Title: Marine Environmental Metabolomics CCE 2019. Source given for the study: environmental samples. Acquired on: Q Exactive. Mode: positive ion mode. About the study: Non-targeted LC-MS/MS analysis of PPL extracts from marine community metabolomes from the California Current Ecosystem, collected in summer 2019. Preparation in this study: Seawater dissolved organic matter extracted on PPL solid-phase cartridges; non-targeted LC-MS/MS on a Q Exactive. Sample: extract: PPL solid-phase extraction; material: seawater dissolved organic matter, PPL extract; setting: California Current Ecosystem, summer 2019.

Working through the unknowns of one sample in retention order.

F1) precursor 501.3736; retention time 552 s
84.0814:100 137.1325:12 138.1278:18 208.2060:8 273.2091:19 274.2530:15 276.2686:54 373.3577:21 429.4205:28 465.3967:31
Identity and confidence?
Fragments with one fitting formula: 138.1278 C9H16N+, 137.1325 C10H17+, 84.0814 C5H10N+. Formula: undetermined. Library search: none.

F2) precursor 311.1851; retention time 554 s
111.0444:4[C6H7O2+] 153.0547:9[C8H9O3+ loss of C9H18O2] 181.0496:4[C9H9O4+ loss of C8H18O] 191.1067:5[C12H15O2+ loss of C5H12O3] 209.1172:100[C12H17O3+ loss of C5H10O2] 237.1121:82[C13H17O4+ loss of C4H10O] 255.1227:15[C13H19O5+ loss of C4H8] 293.1749:6[C17H25O4+ loss of H2O] 311.1867:5[C17H27O5+ precursor]
Which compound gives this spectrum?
C17H27O5+; most likely C17H26O5 as [M+H]+. No structure assigned.

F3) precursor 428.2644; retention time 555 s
115.0757:4[C6H11O2+] 125.0599:14[C7H9O2+] 143.0703:6[C7H11O3+] 163.1118:23[C11H15O+] 181.1223:100[C11H17O2+] 311.1640:4 329.1747:10 347.1852:5 361.2012:12[C21H29O5+ loss of CH9NO2] 379.2117:5[C21H31O6+ loss of CH7NO]
What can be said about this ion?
C22H38NO7+; most likely C22H34O7 as [M+NH4]+. No structure assigned.

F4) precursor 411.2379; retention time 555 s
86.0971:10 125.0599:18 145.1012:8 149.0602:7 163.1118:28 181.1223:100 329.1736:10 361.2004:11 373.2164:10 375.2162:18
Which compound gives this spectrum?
Fragments with one fitting formula: 163.1118 C11H15O+, 145.1012 C11H13+, 125.0599 C7H9O2+, 86.0971 C5H12N+. Formula: undetermined. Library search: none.

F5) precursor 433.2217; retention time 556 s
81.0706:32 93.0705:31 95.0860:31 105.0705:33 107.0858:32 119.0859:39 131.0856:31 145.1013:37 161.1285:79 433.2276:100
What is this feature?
Fragments with one fitting formula: 161.1285 C7H17N2O2+, 145.1013 C11H13+, 131.0856 C10H11+, 119.0859 C9H11+, 107.0858 C8H11+, 105.0705 C8H9+, 95.0860 C7H11+, 93.0705 C7H9+, 81.0706 C6H9+. Formula: undetermined. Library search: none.

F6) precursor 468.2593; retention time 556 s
323.1641:100 341.1752:72[C21H25O4+ loss of C3H13NO4] 351.1591:66[C22H23O4+ loss of C2H15NO4] 355.1892:52 359.1858:50[C21H27O5+ loss of C3H11NO3] 369.1695:68 383.1860:59[C23H27O5+ loss of CH11NO3] 401.1979:100[C23H29O6+ loss of CH9NO2] 419.2141:87 433.2260:63
Best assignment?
C24H38NO8+; most likely C24H34O8 as [M+NH4]+. No structure assigned.

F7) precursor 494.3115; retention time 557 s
81.0705:32[C6H9+] 168.1385:64[C10H18NO+] 169.1419:43 204.1154:43[C13H16O2+•] 205.1189:33 286.2209:36 422.3463:45 458.3223:82 476.3010:33[C27H42NO6+ loss of H2O] 494.3121:100[C27H44NO7+ precursor]
What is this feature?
Best ion formula, uncertain: C27H44NO7+.

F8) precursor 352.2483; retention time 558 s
95.0861:52[C7H11+] 119.0858:60[C9H11+] 145.1011:49[C11H13+] 257.1537:53[C17H21O2+ loss of C3H13NO2] 275.1986:57 299.2003:100 303.1591:59 317.1746:72 317.2118:62[C20H29O3+ loss of H2O + NH3] 335.1856:73
Annotation?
C20H34NO4+; most likely C20H30O4 as [M+NH4]+. No structure assigned.

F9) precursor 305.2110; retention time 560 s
105.0703:78[C8H9+] 145.1013:64[C11H13+ loss of C8H16O3] 157.1012:77[C12H13+ loss of C7H16O3] 159.1172:64[C12H15+ loss of C7H14O3] 171.1170:82[C13H15+ loss of C6H14O3] 245.1167:89 245.1535:99[C16H21O2+ loss of C3H8O] 259.1687:72 287.1646:100 305.2112:69[C19H29O3+ precursor]
What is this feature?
Ion formula C19H29O3+; adduct and structure open.

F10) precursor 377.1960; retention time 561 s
119.0858:100[C9H11+] 147.0805:58[C10H11O+] 211.1327:68[C12H19O3+ loss of C9H10O3] 225.1272:62[C16H17O+ loss of C5H12O5] 285.1487:65[C18H21O3+ loss of C3H8O3] 299.1642:80[C19H23O3+ loss of C2H6O3] 327.1589:57 345.1306:57 345.1721:71 377.1981:80[C21H29O6+ precursor]
Identity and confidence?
C21H29O6+; most likely C21H28O6 as [M+H]+. No structure assigned.

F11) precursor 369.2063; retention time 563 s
119.0859:44[C9H11+] 145.1011:41[C11H13+] 159.1166:41[C12H15+] 171.1170:42[C13H15+ loss of C10H14O4] 199.1125:49[C14H15O+ loss of C9H14O3] 203.1071:44[C13H15O2+ loss of C10H14O2] 209.1169:44 217.1221:63[C14H17O2+ loss of C9H12O2] 227.1069:42[C15H15O2+ loss of C8H14O2] 369.2057:100[C23H29O4+ precursor]
What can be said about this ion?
Best ion formula, uncertain: C23H29O4+.

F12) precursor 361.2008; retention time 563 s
137.0962:17[C9H13O+] 157.1013:23[C12H13+] 241.1222:20[C16H17O2+ loss of C5H12O3] 269.1541:22[C18H21O2+ loss of C3H8O3] 280.1992:27 283.1691:27 311.1642:17[C20H23O3+ loss of CH6O2] 329.1753:22[C20H25O4+ loss of CH4O] 343.1909:23[C21H27O4+ loss of H2O] 361.2010:100[C21H29O5+ precursor]
Best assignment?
Ion formula C21H29O5+; adduct and structure open.
Chance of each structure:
0.04 Nigakilactone a, COC1=CC(C)C2CC3OC(=O)CC4C(C)C(O)C(O)C(C2(C)C1=O)C34C as [M+H-H2O]+
0.04 sarcrassin E, COC(=O)C1=CC=C(C(C)C)CCC2=CCCC(C)(OC2=O)C(=O)CC1 as [M+H]+
0.03 Brassicicene N, COCC1(O)CCC2C1=CC1(O)OC(CC3=C(C(C)C)C(=O)OC31C)C2C as [M+H-H2O]+
0.89 not listed

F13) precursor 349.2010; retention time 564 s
81.0705:79[C6H9+] 105.0702:91[C8H9+] 107.0859:82[C8H11+] 119.0859:81[C9H11+] 145.1014:91[C11H13+] 229.1228:93[C15H17O2+ loss of C5H12O3] 271.1694:86[C18H23O2+ loss of C2H6O3] 317.1385:96 331.1903:100 349.2012:78[C20H29O5+ precursor]
Which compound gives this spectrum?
C20H29O5+; most likely C20H28O5 as [M+H]+. No structure assigned.

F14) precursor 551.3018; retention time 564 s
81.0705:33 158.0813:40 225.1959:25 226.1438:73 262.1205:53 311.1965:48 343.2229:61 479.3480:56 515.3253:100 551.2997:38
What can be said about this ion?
Fragments with one fitting formula: 158.0813 C7H12NO3+, 81.0705 C6H9+. Formula: undetermined. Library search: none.

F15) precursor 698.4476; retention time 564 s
95.0860:4[C7H11+] 156.1020:7[C8H14NO2+] 238.1802:7[C14H24NO2+] 294.2064:3[C17H28NO3+] 426.3366:4 444.3470:5 500.3733:5 518.3839:11 536.3947:17[C31H54NO6+ loss of C6H10O5] 698.4474:100[C37H64NO11+ precursor]
Best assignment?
Best ion formula, uncertain: C37H64NO11+.

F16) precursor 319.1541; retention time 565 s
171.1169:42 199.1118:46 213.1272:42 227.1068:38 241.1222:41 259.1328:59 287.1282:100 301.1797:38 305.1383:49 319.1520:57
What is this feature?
Losses from the precursor: CH4O to 287.1282, C2H4O2 to 259.1328. Fragments with one fitting formula: 171.1169 C13H15+. Formula: undetermined. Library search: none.

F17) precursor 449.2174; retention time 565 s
81.0705:41[C6H9+] 93.0703:31[C7H9+] 95.0859:30[C7H11+] 105.0704:30[C8H9+] 107.0861:43[C8H11+] 109.0651:30[C7H9O+] 119.0861:38[C9H11+] 133.1012:29[C10H13+] 135.0802:31[C9H11O+] 417.1897:100
What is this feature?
C24H33O8+; most likely C24H32O8 as [M+H]+. No structure assigned.

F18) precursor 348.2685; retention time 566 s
81.0705:9[C6H9+] 91.0547:8[C7H7+] 93.0704:7[C7H9+] 162.1274:7[C11H16N+ loss of C14H18] 200.1434:12[C14H18N+ loss of C11H16] 238.1585:7 240.1747:7[C17H22N+ loss of C8H12] 274.2531:21 331.1901:9 348.2684:100[C25H34N+ precursor]
Which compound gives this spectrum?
Best ion formula, uncertain: C25H34N+. Another ion of the same compound would help confirm this.

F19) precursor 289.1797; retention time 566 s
145.1015:25[C11H13+ loss of C7H12O3] 171.1170:29[C13H15+ loss of C5H10O3] 173.0966:27[C12H13O+ loss of C6H12O2] 187.1120:34[C13H15O+ loss of C5H10O2] 215.1065:31[C14H15O2+ loss of C4H10O] 229.1215:41 229.1581:24 243.1749:24[C17H23O+ loss of CH2O2] 271.1698:40[C18H23O2+ loss of H2O] 289.1801:100[C18H25O3+ precursor]
Best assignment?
Ion formula C18H25O3+; adduct and structure open.
Chance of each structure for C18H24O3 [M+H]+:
0.19 CC(=O)C=CC=C(C)C=CC1=C(C)C(=O)C(O)CC1(C)C
0.05 Hynapene B, CC1=C(C=CC=CC(=O)O)C2C(C)CC(C)CC2CC1=O
0.76 not listed

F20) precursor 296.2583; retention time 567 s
79.0549:18[C6H7+] 81.0706:31[C6H9+] 86.0607:15[C4H8NO+] 93.0704:17[C7H9+] 95.0861:27[C7H11+] 107.0860:21[C8H11+ loss of C10H23NO2] 109.1017:19[C8H13+ loss of C10H21NO2] 121.1015:22[C9H13+ loss of C9H21NO2] 149.0235:64 278.2479:100[C18H32NO+ loss of H2O]
Which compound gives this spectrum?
Tentatively the lipid SPB 18:3;O2 (C18H33NO2, [M+H]+).

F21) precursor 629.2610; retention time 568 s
104.1075:5[C5H14NO+] 184.0735:7[C9H12O4+•] 439.2133:10 483.2028:8 555.2223:4 556.2318:13[C31H32N4O6+•] 569.2399:5[C32H33N4O6+ loss of C2H4O2] 583.2559:9[C33H35N4O6+ loss of CH2O2] 585.2709:28[C33H37N4O6+ loss of CO2] 629.2608:100[C34H37N4O8+ precursor]
What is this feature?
C34H37N4O8+; most likely C34H36N4O8 as [M+H]+. No structure assigned.

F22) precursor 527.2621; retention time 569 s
81.0706:13[C6H9+] 95.0862:21[C7H11+] 98.9847:29[H4O4P+] 105.0704:8[C8H9+] 109.0288:7[C6H5O2+] 109.1016:15[C8H13+] 145.1014:7[C11H13+] 155.0105:100[C3H8O5P+] 211.2059:8[C14H27O+] 285.2425:77[C17H33O3+]
Best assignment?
Likely the lipid LPI 14:0 (C23H45O12P, [M+H-H2O]+).

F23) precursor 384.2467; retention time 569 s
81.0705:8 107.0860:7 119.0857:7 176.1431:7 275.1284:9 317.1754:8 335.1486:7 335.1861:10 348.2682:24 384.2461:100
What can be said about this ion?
Fragments with one fitting formula: 119.0857 C9H11+, 107.0860 C8H11+, 81.0705 C6H9+. Formula: undetermined. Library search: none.

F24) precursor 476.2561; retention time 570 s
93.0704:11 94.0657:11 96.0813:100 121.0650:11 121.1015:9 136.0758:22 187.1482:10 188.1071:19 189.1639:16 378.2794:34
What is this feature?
Losses from the precursor: H3PO4 to 378.2794. Fragments with one fitting formula: 136.0758 C8H10NO+, 121.1015 C9H13+, 121.0650 C8H9O+, 96.0813 C6H10N+, 94.0657 C6H8N+, 93.0704 C7H9+. Tentative formulas, best first: C26H39NO5P+ (score 0.38, explains 96%). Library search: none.

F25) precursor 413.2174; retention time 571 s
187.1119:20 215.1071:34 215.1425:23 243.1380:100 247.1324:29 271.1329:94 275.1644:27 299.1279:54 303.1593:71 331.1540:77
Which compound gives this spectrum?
Best ion formula, uncertain: C21H33O8+.

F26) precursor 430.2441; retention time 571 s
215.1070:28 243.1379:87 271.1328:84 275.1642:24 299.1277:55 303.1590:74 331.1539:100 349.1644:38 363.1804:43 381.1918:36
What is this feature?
Probably not a sample metabolite as such: calcium adduct ion, CaC16H39N4O5Na+.

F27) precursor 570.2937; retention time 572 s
81.0706:46[C6H9+] 95.0861:60[C7H11+] 109.1017:33[C8H13+] 121.1014:30[C9H13+] 123.1170:24[C9H15+] 135.1170:28[C10H15+] 161.1327:26[C12H17+] 217.1953:100[C16H25+] 235.2057:89[C16H27O+] 309.2427:44[C19H33O3+]
Annotation?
C25H48NO11S+; most likely C25H44O11S as [M+NH4]+. No structure assigned.

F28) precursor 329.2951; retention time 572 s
84.0814:26[C5H10N+] 91.0548:100[C7H7+] 93.0704:22[C7H9+] 98.0969:15[C6H12N+] 107.0859:18[C8H11+] 135.1169:9[C10H15+ loss of C12H22N2] 149.0234:13 232.2060:8[C16H26N+ loss of C6H11N] 269.1539:6 329.2951:40[C22H37N2+ precursor]
Identity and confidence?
C22H37N2+; most likely C22H36N2 as [M+H]+. No structure assigned.
Chance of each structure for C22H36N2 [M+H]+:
0.10 Conimin, CNC1CCC2(C)C(=CCC3C2CCC24CNC(C)C2CCC34)C1
0.90 not listed

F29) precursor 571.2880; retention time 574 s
81.0705:16[C6H9+] 83.0862:9[C6H11+] 93.0703:9[C7H9+] 95.0859:13[C7H11+] 107.0860:9[C8H11+] 109.1015:7[C8H13+] 119.0857:6[C9H11+] 121.1015:13[C9H13+] 135.1171:11[C10H15+] 311.2581:100[C19H35O3+]
Best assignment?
Tentatively the lipid LPI 16:1 (C25H47O12P, [M+H]+).

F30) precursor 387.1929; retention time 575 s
81.0706:40[C6H9+] 93.0705:37[C7H9+] 105.0706:47[C8H9+] 107.0859:37[C8H11+] 119.0857:46[C9H11+] 133.1012:40[C10H13+] 145.1014:44[C11H13+] 173.0963:37[C12H13O+] 175.0155:61[C8H8KO2+] 331.1302:100
Which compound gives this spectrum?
Best ion formula, uncertain: C21H32KO4+.

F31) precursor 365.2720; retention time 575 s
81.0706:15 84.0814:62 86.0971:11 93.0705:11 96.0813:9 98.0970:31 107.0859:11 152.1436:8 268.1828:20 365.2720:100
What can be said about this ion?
Fragments with one fitting formula: 152.1436 C10H18N+, 107.0859 C8H11+, 98.0970 C6H12N+, 96.0813 C6H10N+, 93.0705 C7H9+, 86.0971 C5H12N+, 84.0814 C5H10N+, 81.0706 C6H9+. Formula: undetermined. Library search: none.

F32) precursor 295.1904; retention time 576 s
85.0290:70[C4H5O2+] 101.0238:29[C4H5O3+ loss of C13H22O] 133.1013:25[C10H13+ loss of C7H14O4] 139.1119:21[C9H15O+ loss of C8H12O3] 161.0960:21[C11H13O+ loss of C6H14O3] 175.1119:40[C12H15O+ loss of C5H12O3] 193.1226:28[C12H17O2+ loss of C5H10O2] 203.1068:35 221.1169:100 239.1282:21[C13H19O4+ loss of C4H8]
Best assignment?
C17H27O4+; most likely C17H26O4 as [M+H]+. No structure assigned.

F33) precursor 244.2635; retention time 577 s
81.0706:4[C6H9+ loss of C9H25NO] 83.0862:13[C6H11+ loss of C9H23NO] 97.1017:8[C7H13+ loss of C8H21NO] 226.2530:100[C15H32N+ loss of H2O] 244.2635:13[C15H34NO+ precursor]
Identity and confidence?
Tentatively the lipid SPB 15:0;O (C15H33NO, [M+H]+).

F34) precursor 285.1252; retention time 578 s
81.0705:50[C6H9+] 95.0860:34[C7H11+ loss of C8H11ClO3] 171.1168:45[C13H15+ loss of C2H7ClO3] 175.1118:27[C12H15O+ loss of C3H7ClO2] 189.1277:31[C13H17O+ loss of C2H5ClO2] 217.1227:33[C14H17O2+ loss of CH5ClO] 225.1045:42[C13H18ClO+ loss of C2H4O2] 225.1282:42 253.0993:100[C14H18ClO2+ loss of CH4O] 253.1231:27
Identity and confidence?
Best ion formula, uncertain: C15H22ClO3+.
